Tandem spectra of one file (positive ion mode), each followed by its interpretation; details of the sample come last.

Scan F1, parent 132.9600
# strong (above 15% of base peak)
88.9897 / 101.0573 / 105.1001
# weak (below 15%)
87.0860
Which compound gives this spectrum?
Reads as inorganic or metal-containing ion. A better scan would help confirm this. (p = 0.78). Retention 10.7 min.

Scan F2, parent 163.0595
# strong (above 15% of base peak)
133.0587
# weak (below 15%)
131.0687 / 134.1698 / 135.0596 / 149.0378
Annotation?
Ion formula probably C6H11O5+. A better scan would help confirm this. Some main peaks are unassigned, so the spectrum may be mixed. Retention 10.6 min.

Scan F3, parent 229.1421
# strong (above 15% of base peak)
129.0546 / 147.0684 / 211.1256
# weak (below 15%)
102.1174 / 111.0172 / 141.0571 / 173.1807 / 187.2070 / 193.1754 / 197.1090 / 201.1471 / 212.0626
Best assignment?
Ion formula probably C12H21O4+. A better scan would help confirm this. Some main peaks are unassigned, so the spectrum may be mixed. Retention 10.7 min.

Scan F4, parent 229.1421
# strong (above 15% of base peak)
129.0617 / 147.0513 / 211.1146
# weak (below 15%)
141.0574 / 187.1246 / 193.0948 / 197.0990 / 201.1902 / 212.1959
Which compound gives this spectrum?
Ion formula probably C12H21O4+. A better scan would help confirm this. Some main peaks are unassigned, so the spectrum may be mixed. Retention 10.7 min.

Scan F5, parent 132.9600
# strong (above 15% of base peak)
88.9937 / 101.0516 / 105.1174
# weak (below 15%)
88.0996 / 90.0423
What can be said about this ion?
Reads as inorganic or metal-containing ion. A better scan would help confirm this. (p = 0.78). Retention 10.6 min.

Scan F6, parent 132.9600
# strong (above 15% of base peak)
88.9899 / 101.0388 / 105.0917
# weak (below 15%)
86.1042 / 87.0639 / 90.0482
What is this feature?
Reads as inorganic or metal-containing ion. A better scan would help confirm this. (p = 0.78). Retention 10.7 min.

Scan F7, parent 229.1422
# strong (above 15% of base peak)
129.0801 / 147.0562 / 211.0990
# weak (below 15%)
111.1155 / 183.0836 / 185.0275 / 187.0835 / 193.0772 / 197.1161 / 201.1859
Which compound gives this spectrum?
Ion formula probably C12H21O4+. A better scan would help confirm this. Some main peaks are unassigned, so the spectrum may be mixed. Retention 10.7 min.

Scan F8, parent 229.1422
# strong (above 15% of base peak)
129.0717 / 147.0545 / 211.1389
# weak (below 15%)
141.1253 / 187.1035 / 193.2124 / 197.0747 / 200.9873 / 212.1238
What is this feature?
Ion formula probably C12H21O4+. A better scan would help confirm this. Some main peaks are unassigned, so the spectrum may be mixed. Retention 10.6 min.

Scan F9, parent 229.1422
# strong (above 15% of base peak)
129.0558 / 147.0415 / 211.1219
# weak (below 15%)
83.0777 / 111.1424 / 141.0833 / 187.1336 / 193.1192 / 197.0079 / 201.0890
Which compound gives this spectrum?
Ion formula probably C12H21O4+. A better scan would help confirm this. Some main peaks are unassigned, so the spectrum may be mixed. Retention 10.7 min.

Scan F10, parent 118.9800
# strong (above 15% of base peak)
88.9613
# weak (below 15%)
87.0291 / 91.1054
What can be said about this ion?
Reads as inorganic or metal-containing ion. A better scan would help confirm this. (p = 0.78). Retention 10.7 min.

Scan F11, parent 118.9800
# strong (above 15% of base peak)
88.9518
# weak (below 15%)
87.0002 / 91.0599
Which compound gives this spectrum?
Reads as inorganic or metal-containing ion. A better scan would help confirm this. (p = 0.78). Retention 10.7 min.

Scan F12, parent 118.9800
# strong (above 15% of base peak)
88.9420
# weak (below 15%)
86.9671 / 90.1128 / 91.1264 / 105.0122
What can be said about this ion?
Reads as inorganic or metal-containing ion. A better scan would help confirm this. (p = 0.78). Retention 10.6 min.

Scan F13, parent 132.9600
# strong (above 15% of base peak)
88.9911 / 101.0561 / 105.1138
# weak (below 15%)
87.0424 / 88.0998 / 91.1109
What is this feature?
Reads as inorganic or metal-containing ion. A better scan would help confirm this. (p = 0.78). Retention 10.7 min.

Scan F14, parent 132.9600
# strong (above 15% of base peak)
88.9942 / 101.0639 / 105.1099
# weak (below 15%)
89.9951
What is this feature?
Reads as inorganic or metal-containing ion. A better scan would help confirm this. (p = 0.78). Retention 10.7 min.

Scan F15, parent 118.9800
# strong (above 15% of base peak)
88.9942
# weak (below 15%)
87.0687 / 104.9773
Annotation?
Reads as inorganic or metal-containing ion. A better scan would help confirm this. (p = 0.78). Retention 10.7 min.

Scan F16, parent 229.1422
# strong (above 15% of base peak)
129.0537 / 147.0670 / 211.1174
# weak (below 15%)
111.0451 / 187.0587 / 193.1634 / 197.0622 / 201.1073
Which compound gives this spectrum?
Ion formula C12H21O4+; adduct and structure open. A better scan would help confirm this. Some main peaks are unassigned, so the spectrum may be mixed. Retention 10.7 min.

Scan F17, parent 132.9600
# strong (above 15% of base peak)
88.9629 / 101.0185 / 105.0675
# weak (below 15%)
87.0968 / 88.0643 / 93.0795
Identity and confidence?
Reads as inorganic or metal-containing ion. A better scan would help confirm this. (p = 0.78). Retention 10.7 min.

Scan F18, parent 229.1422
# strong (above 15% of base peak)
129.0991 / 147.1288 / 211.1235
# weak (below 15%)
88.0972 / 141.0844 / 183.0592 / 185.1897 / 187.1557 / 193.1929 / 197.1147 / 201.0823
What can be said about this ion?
Ion formula probably C12H21O4+. A better scan would help confirm this. Some main peaks are unassigned, so the spectrum may be mixed. Retention 10.7 min.

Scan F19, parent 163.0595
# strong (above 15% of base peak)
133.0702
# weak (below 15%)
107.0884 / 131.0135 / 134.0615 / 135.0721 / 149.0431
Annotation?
Ion formula probably C6H11O5+. A better scan would help confirm this. Some main peaks are unassigned, so the spectrum may be mixed. Retention 10.6 min.

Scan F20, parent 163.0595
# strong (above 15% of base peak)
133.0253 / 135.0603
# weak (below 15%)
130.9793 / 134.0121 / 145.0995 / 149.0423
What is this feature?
Ion formula probably C6H11O5+. A better scan would help confirm this. Some main peaks are unassigned, so the spectrum may be mixed. Retention 10.7 min.

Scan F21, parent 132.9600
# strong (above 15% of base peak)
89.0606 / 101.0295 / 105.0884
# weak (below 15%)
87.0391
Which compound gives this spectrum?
Reads as inorganic or metal-containing ion. A better scan would help confirm this. (p = 0.78). Retention 10.7 min.

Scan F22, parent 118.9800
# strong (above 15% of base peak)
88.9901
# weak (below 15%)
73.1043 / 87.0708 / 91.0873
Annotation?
Reads as inorganic or metal-containing ion. A better scan would help confirm this. (p = 0.78). Retention 10.7 min.

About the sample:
Sample origin: Homo sapiens
Instrument: LTQ Orbitrap Velos (Thermo Scientific)
Study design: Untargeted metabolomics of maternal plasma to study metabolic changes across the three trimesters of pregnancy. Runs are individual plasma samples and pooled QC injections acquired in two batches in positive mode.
Sample: material: maternal plasma
Dataset: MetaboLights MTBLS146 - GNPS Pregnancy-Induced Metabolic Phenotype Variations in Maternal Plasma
Keywords: Homo sapiens
Repository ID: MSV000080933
